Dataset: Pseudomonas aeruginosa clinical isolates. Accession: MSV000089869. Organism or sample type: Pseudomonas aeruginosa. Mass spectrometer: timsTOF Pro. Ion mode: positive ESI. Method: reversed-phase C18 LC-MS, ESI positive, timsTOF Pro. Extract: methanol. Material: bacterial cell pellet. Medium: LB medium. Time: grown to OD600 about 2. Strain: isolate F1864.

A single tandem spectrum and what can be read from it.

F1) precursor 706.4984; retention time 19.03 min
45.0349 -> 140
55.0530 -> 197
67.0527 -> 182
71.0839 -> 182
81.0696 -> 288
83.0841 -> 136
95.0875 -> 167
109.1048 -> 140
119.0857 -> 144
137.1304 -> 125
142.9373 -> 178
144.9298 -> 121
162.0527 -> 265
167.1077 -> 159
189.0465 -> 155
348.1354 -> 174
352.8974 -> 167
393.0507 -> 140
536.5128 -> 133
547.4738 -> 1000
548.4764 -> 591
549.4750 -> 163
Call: By mass alone: 167.1077 C10H15O2+, 119.0857 C9H11+, 81.0696 C6H9+.
